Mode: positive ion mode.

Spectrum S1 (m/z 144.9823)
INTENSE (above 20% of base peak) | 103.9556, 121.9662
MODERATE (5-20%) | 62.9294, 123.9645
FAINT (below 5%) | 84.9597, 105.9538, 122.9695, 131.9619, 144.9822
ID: Likely inorganic or metal-containing ion. Retention time: 3.8 min.

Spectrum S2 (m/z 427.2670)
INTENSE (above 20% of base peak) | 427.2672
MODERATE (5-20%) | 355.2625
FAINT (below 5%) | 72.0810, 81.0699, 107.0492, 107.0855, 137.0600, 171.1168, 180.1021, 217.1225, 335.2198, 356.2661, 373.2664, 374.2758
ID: Composition C21H40NaO7+; not identified further. Likely class: Fatty Acyls. Another ion of the same compound would help confirm this. Retention time: 3.8 min.
Fragment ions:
- m/z 81.0699 C6H9+
- m/z 107.0492 C7H7O+
- m/z 107.0855 C8H11+
- m/z 137.0600 C8H9O2+
- m/z 171.1168 C13H15+
- m/z 217.1225 C14H17O2+
- m/z 335.2198 C18H32NaO4+ (C3H8O3 lost)
- m/z 427.2672 C21H40NaO7+ precursor

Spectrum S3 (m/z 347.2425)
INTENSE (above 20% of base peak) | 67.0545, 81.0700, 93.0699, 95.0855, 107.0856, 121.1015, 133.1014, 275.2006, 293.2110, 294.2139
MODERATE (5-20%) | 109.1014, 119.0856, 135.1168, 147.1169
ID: Likely formula C18H34O6 ([M+H]+, ion C18H35O6+). Likely class: Fatty Acyls. Retention time: 3.8 min.
Chance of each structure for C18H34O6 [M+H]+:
- Phloionic acid, O=C(O)CCCCCCCC(O)C(O)CCCCCCCC(=O)O: 0.30
- not listed: 0.70
Fragment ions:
- m/z 67.0545 C5H7+
- m/z 81.0700 C6H9+
- m/z 93.0699 C7H9+
- m/z 95.0855 C7H11+
- m/z 107.0856 C8H11+
- m/z 109.1014 C8H13+
- m/z 119.0856 C9H11+
- m/z 121.1015 C9H13+
- m/z 133.1014 C10H13+
- m/z 135.1168 C10H15+
- m/z 147.1169 C11H15+
- m/z 275.2006 C18H27O2+ (H8O4 lost)
- m/z 293.2110 C18H29O3+ (3 H2O lost)

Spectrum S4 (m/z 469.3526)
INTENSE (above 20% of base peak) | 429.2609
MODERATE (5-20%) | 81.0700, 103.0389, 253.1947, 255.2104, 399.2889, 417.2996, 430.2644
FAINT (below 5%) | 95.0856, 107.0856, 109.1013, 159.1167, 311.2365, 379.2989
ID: Composition C27H49O6+; not identified further. A better scan would help confirm this. Much of the strong signal is not assigned to this ion. Retention time: 3.8 min.

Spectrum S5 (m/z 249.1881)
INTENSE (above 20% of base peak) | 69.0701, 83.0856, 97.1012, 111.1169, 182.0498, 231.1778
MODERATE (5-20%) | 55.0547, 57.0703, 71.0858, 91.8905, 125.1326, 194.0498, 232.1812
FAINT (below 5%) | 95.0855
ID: Likely formula C13H28O2S ([M+H]+, ion C13H29O2S+). Likely class: Fatty Acyls. Retention time: 3.8 min.
Fragment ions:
- m/z 55.0547 C4H7+ (C9H22O2S lost)
- m/z 57.0703 C4H9+ (C9H20O2S lost)
- m/z 69.0701 C5H9+ (C8H20O2S lost)
- m/z 71.0858 C5H11+ (C8H18O2S lost)
- m/z 83.0856 C6H11+ (C7H18O2S lost)
- m/z 95.0855 C7H11+ (C6H18O2S lost)
- m/z 97.1012 C7H13+ (C6H16O2S lost)
- m/z 111.1169 C8H15+ (C5H14O2S lost)
- m/z 125.1326 C9H17+ (C4H12O2S lost)
- m/z 231.1778 C13H27OS+ (H2O lost)

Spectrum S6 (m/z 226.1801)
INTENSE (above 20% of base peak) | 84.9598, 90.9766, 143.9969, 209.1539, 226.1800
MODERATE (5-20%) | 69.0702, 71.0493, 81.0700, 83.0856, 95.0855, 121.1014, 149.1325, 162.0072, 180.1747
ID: Tentative composition C13H24NO2+. Retention time: 3.8 min.

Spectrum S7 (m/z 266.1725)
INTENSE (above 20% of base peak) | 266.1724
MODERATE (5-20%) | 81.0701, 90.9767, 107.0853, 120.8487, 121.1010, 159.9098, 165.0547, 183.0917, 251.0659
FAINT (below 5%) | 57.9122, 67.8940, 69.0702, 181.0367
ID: Composition C13H25NNaO3+; not identified further. Another ion of the same compound would help confirm this. Retention time: 3.8 min.

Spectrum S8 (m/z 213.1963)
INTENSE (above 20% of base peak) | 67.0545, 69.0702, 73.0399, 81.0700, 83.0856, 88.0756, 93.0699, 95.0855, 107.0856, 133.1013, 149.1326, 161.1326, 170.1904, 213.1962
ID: Likely formula C12H24N2O ([M+H]+, ion C12H25N2O+). Retention time: 3.9 min.
Chance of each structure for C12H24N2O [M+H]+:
- C=CCCCCCCCCCNC(N)=O (in silico): 0.20
- not listed: 0.80
Fragment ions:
- m/z 67.0545 C5H7+ (C7H18N2O lost)
- m/z 69.0702 C5H9+ (C7H16N2O lost)
- m/z 73.0399 C2H5N2O+ (C10H20 lost)
- m/z 81.0700 C6H9+ (C6H16N2O lost)
- m/z 83.0856 C6H11+ (C6H14N2O lost)
- m/z 88.0756 C4H10NO+ (C8H15N lost)
- m/z 93.0699 C7H9+ (C5H16N2O lost)
- m/z 95.0855 C7H11+ (C5H14N2O lost)
- m/z 107.0856 C8H11+ (C4H14N2O lost)
- m/z 149.1326 C11H17+ (CH8N2O lost)
- m/z 170.1904 C11H24N+ (HNCO lost)
- m/z 213.1962 C12H25N2O+ precursor

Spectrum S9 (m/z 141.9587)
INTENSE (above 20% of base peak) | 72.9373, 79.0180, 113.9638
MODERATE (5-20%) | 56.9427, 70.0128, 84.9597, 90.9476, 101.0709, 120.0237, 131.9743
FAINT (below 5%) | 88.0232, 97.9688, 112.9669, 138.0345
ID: Likely inorganic or metal-containing ion. Retention time: 3.9 min.

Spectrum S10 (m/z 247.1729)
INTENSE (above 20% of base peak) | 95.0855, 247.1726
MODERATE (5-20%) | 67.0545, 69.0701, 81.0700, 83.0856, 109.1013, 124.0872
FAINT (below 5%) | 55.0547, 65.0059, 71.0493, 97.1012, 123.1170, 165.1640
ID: Low-mass fragments fit 97.1012 C7H13+, 83.0856 C6H11+, 71.0493 C4H7O+, 69.0701 C5H9+, 55.0547 C4H7+. Candidate ion formulas, none certain: C13H27O2S+ (87% of fragment height). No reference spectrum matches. Retention time: 3.9 min.

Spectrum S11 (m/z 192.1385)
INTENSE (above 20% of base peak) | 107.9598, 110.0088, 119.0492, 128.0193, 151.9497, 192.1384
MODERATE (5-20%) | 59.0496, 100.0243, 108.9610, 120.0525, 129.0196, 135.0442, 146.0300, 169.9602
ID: Composition C12H18NO+; not identified further. A better scan would help confirm this. Much of the strong signal is not assigned to this ion. Retention time: 4.0 min.

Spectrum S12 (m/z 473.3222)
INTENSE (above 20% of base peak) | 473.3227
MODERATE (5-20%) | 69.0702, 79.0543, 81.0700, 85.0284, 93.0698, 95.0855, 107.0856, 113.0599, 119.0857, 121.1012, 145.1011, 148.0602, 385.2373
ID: Tentative composition C27H46NaO5+. Another ion of the same compound would help confirm this. Retention time: 4.0 min.
Fragment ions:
- m/z 69.0702 C5H9+
- m/z 79.0543 C6H7+
- m/z 81.0700 C6H9+
- m/z 85.0284 C4H5O2+
- m/z 93.0698 C7H9+
- m/z 95.0855 C7H11+
- m/z 107.0856 C8H11+
- m/z 113.0599 C6H9O2+
- m/z 119.0857 C9H11+
- m/z 121.1012 C9H13+
- m/z 145.1011 C11H13+
- m/z 473.3227 C27H46NaO5+ precursor

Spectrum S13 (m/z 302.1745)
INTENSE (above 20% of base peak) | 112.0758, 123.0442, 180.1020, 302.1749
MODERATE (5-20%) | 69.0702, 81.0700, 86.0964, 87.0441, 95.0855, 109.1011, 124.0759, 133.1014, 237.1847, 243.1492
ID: Likely formula C18H23NO3 ([M+H]+, ion C18H24NO3+). Retention time: 4.0 min.
Chance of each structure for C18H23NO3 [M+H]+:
- O=C(C=CC=CCCc1ccc(O)c(O)c1)N1CCCCC1 (in silico): 0.21
- not listed: 0.79
Fragment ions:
- m/z 69.0702 C5H9+
- m/z 81.0700 C6H9+
- m/z 86.0964 C5H12N+
- m/z 87.0441 C4H7O2+
- m/z 95.0855 C7H11+
- m/z 109.1011 C8H13+ (C10H11NO3 lost)
- m/z 112.0758 C6H10NO+ (C12H14O2 lost)
- m/z 123.0442 C7H7O2+ (C11H17NO lost)
- m/z 124.0759 C7H10NO+ (C11H14O2 lost)
- m/z 133.1014 C10H13+ (C8H11NO3 lost)
- m/z 180.1020 C10H14NO2+ (C8H10O lost)
- m/z 302.1749 C18H24NO3+ precursor

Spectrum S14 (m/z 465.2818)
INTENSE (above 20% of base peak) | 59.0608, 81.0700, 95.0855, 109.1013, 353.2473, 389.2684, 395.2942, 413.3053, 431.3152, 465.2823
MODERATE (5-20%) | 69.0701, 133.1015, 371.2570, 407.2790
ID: Tentative composition C24H42NaO7+. Another ion of the same compound would help confirm this. Retention time: 4.0 min.
Fragment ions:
- m/z 69.0701 C5H9+
- m/z 81.0700 C6H9+
- m/z 95.0855 C7H11+
- m/z 109.1013 C8H13+
- m/z 133.1015 C10H13+
- m/z 371.2570 C22H36NaO3+ (C2H6O4 lost)
- m/z 389.2684 C24H37O4+ (H5NaO3 lost)
- m/z 407.2790 C24H39O5+ (H3NaO2 lost)
- m/z 465.2823 C24H42NaO7+ precursor

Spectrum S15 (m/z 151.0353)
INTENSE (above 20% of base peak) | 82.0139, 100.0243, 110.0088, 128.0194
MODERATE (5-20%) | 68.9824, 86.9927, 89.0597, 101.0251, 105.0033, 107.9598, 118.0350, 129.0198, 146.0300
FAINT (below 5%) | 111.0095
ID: Reads as magnesium adduct ion (MgC5H7N2O2+). Retention time: 4.1 min.

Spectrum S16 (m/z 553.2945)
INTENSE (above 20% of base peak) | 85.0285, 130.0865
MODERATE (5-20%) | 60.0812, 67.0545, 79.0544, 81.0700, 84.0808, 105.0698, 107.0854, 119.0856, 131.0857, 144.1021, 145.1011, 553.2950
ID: Tentative composition C28H45N2O7S+. Another ion of the same compound would help confirm this. Retention time: 4.1 min.
Fragment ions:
- m/z 60.0812 C3H10N+
- m/z 67.0545 C5H7+
- m/z 79.0544 C6H7+
- m/z 81.0700 C6H9+
- m/z 84.0808 C5H10N+
- m/z 85.0285 C4H5O2+
- m/z 105.0698 C8H9+
- m/z 107.0854 C8H11+
- m/z 119.0856 C9H11+
- m/z 130.0865 C6H12NO2+
- m/z 131.0857 C10H11+
- m/z 144.1021 C7H14NO2+
- m/z 145.1011 C11H13+
- m/z 553.2950 C28H45N2O7S+ precursor

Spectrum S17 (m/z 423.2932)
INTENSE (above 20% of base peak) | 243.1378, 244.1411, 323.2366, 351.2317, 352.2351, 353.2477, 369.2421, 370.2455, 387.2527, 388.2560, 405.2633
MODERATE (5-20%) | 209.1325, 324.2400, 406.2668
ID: [M+NH4]+ of C24H36O5; a weak lead is 3a-7,12-diketo-cholanic-acid, CC(CCC(=O)O)C1CCC2C3C(=O)CC4CC(O)CCC4(C)C3CC(=O)C12C or something close to it. What was isolated is the M+1 isotope of that ion. Retention time: 4.1 min.

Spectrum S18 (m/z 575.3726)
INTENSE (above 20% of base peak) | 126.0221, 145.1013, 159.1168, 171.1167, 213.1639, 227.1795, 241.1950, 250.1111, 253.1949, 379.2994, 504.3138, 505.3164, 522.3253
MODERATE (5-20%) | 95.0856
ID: [M+NH4]+ of C29H51NO7S; a weak lead is CC(CCCC(C)C1CCC2C3C(O)CC4CC(O)CCC4(C)C3CC(O)C12C)C(=O)NCCS(=O)(=O)O or something close to it. Likely class: Steroids and steroid derivatives. Retention time: 4.2 min.
Chance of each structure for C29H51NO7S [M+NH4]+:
- CC(CCCC(C)C1CCC2C3C(O)CC4CC(O)CCC4(C)C3CC(O)C12C)C(=O)NCCS(=O)(=O)O: 0.27
- CC(CCCC(C)C1CCC2C3C(O)CC4CC(O)CC(O)C4(C)C3CCC12C)C(=O)NCCS(=O)(=O)O: 0.03
- not listed: 0.70
Fragment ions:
- m/z 95.0856 C7H11+
- m/z 126.0221 C2H8NO3S+
- m/z 145.1013 C11H13+
- m/z 159.1168 C12H15+
- m/z 171.1167 C13H15+
- m/z 213.1639 C16H21+
- m/z 227.1795 C17H23+
- m/z 241.1950 C18H25+
- m/z 250.1111 C10H20NO4S+
- m/z 253.1949 C19H25+
- m/z 504.3138 C29H46NO4S+ (H9NO3 lost)
- m/z 522.3253 C29H48NO5S+ (2 H2O + NH3 lost)

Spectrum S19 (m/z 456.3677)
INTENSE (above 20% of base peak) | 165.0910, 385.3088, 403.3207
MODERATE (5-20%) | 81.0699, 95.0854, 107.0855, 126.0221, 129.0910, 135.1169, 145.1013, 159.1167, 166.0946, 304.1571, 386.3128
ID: Likely CC(CCC(O)CCO)C1CCC2C3C(O)CC4CC(O)CCC4(C)C3CC(O)C12C or a close isomer (C26H46O5, [M+NH4]+). Retention time: 4.2 min.
Fragment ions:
- m/z 81.0699 C6H9+
- m/z 95.0854 C7H11+
- m/z 107.0855 C8H11+
- m/z 129.0910 C7H13O2+
- m/z 135.1169 C10H15+
- m/z 145.1013 C11H13+
- m/z 159.1167 C12H15+
- m/z 165.0910 C10H13O2+
- m/z 403.3207 C26H43O3+ (2 H2O + NH3 lost)

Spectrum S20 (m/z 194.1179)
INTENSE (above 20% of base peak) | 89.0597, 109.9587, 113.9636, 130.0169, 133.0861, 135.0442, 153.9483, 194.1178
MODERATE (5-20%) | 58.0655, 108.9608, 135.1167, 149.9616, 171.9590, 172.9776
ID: Tentative composition C11H16NO2+. Much of the strong signal is not assigned to this ion. Retention time: 4.2 min.

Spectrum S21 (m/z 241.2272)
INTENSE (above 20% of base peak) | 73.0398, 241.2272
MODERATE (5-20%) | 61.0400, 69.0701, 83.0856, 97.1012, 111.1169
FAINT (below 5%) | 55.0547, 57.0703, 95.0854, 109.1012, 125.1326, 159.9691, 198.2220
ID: Likely formula C14H28N2O ([M+H]+, ion C14H29N2O+). Retention time: 4.2 min.
Chance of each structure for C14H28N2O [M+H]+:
- 4-undecylimidazolidin-2-one, CCCCCCCCCCCC1CNC(=O)N1: 0.08
- 5,5-dipentyl-1,3-diazinan-2-one, CCCCCC1(CCCCC)CNC(=O)NC1: 0.07
- 4,5,6-tri(propan-2-yl)-1,3-diazepan-2-one, CC(C)C1CNC(=O)NC(C(C)C)C1C(C)C: 0.04
- CCCCCC1(CCCCC)CCNC(=O)N1 (in silico): 0.03
- not listed: 0.78
Fragment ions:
- m/z 55.0547 C4H7+ (C10H22N2O lost)
- m/z 57.0703 C4H9+ (C10H20N2O lost)
- m/z 69.0701 C5H9+ (C9H20N2O lost)
- m/z 73.0398 C2H5N2O+ (C12H24 lost)
- m/z 83.0856 C6H11+ (C8H18N2O lost)
- m/z 97.1012 C7H13+ (C7H16N2O lost)
- m/z 111.1169 C8H15+ (C6H14N2O lost)
- m/z 198.2220 C13H28N+ (HNCO lost)
- m/z 241.2272 C14H29N2O+ precursor

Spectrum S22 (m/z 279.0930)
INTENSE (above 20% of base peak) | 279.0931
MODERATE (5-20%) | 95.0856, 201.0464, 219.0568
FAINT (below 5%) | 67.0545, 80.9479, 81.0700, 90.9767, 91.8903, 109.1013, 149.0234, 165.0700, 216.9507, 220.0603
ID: Tentative composition C18H16OP+. A better scan would help confirm this. Retention time: 4.2 min.

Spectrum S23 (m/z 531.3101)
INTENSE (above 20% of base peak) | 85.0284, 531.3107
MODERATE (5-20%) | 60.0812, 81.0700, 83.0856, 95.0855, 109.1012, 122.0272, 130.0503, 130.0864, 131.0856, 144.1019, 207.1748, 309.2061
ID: Tentative composition C26H47N2O7S+. Another ion of the same compound would help confirm this. Retention time: 4.2 min.
Fragment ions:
- m/z 60.0812 C3H10N+
- m/z 81.0700 C6H9+
- m/z 83.0856 C6H11+
- m/z 85.0284 C4H5O2+
- m/z 95.0855 C7H11+
- m/z 109.1012 C8H13+
- m/z 122.0272 C3H8NO2S+
- m/z 130.0503 C5H8NO3+
- m/z 130.0864 C6H12NO2+
- m/z 131.0856 C10H11+
- m/z 144.1019 C7H14NO2+
- m/z 207.1748 C14H23O+
- m/z 309.2061 C18H29O4+
- m/z 531.3107 C26H47N2O7S+ precursor

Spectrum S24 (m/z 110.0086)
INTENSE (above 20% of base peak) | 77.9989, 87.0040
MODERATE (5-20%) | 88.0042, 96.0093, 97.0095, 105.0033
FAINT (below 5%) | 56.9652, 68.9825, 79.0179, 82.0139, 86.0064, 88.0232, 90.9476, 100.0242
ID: Reads as magnesium adduct ion (MgC3H4NO2+). Retention time: 4.2 min.

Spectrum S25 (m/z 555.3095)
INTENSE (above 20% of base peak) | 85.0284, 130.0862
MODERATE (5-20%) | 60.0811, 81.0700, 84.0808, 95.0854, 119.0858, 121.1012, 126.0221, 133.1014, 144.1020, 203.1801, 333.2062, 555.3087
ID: Candidate ion formulas, none certain: C28H47N2O7S+ (100% of fragment height). If C28H47N2O7S+: fragments: 333.2062 C20H29O4+, 203.1801 C15H23+, 144.1020 C7H14NO2+, 133.1014 C10H13+, 130.0862 C6H12NO2+, 126.0221 C2H8NO3S+, 121.1012 C9H13+, 119.0858 C9H11+, 95.0854 C7H11+, 85.0284 C4H5O2+, 84.0808 C5H10N+, 81.0700 C6H9+, 60.0811 C3H10N+. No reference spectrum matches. Retention time: 4.3 min.

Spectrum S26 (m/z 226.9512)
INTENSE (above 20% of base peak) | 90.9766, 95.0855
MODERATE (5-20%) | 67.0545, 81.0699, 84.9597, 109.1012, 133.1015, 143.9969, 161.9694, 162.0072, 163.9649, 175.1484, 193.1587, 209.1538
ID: Reads as salt cluster ion (C3HO4F3Na3+). Retention time: 4.3 min.

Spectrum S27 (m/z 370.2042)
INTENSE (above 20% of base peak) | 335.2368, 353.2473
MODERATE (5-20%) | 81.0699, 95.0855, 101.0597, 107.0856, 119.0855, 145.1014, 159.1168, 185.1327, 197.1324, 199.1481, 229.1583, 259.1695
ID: Likely formula C19H31NO4S ([M+H]+, ion C19H32NO4S+). A better scan would help confirm this. Retention time: 4.3 min.
Fragment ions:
- m/z 81.0699 C6H9+
- m/z 95.0855 C7H11+
- m/z 101.0597 C5H9O2+
- m/z 107.0856 C8H11+
- m/z 119.0855 C9H11+
- m/z 145.1014 C11H13+
- m/z 159.1168 C12H15+
- m/z 185.1327 C14H17+ (C5H15NO4S lost)
- m/z 197.1324 C15H17+ (C4H15NO4S lost)
- m/z 199.1481 C15H19+ (C4H13NO4S lost)
- m/z 229.1583 C16H21O+ (C3H11NO3S lost)
- m/z 259.1695 C17H23O2+ (C2H9NO2S lost)

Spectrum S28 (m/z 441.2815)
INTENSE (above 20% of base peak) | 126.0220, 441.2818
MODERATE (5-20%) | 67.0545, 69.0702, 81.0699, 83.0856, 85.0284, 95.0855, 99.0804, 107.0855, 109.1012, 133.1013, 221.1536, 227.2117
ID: Low-mass fragments fit 133.1013 C10H13+, 109.1012 C8H13+, 107.0855 C8H11+, 99.0804 C6H11O+, 95.0855 C7H11+, 85.0284 C4H5O2+, 83.0856 C6H11+, 81.0699 C6H9+, 69.0702 C5H9+, 67.0545 C5H7+. Formula: undetermined. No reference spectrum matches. Retention time: 4.3 min.

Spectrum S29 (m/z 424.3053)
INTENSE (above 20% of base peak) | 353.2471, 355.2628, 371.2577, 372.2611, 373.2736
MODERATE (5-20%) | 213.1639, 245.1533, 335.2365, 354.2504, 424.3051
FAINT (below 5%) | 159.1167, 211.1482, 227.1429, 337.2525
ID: Likely 3-Dehydrocholic acid, CC(CCC(=O)O)C1CCC2C3C(O)CC4CC(=O)CCC4(C)C3CC(O)C12C or a close isomer (C24H38O5, [M+NH4]+). Likely class: Steroids and steroid derivatives. Retention time: 4.3 min.
Chance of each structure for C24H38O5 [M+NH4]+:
- 3-Dehydrocholic acid, CC(CCC(=O)O)C1CCC2C3C(O)CC4CC(=O)CCC4(C)C3CC(O)C12C: 0.38
- not listed: 0.62
Fragment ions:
- m/z 159.1167 C12H15+
- m/z 211.1482 C16H19+
- m/z 213.1639 C16H21+
- m/z 227.1429 C16H19O+ (C8H23NO4 lost)
- m/z 335.2365 C24H31O+ (H11NO4 lost)
- m/z 353.2471 C24H33O2+ (H9NO3 lost)
- m/z 371.2577 C24H35O3+ (2 H2O + NH3 lost)
- m/z 424.3051 C24H42NO5+ precursor

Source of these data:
Sample origin: Homo sapiens
MS platform: Q Exactive
Study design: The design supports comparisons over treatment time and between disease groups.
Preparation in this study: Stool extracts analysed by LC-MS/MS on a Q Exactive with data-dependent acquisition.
Clinical group: ulcerative colitis
Material: feces
Time: week 6
Project: Untargeted Metabolomics Samples UCSD
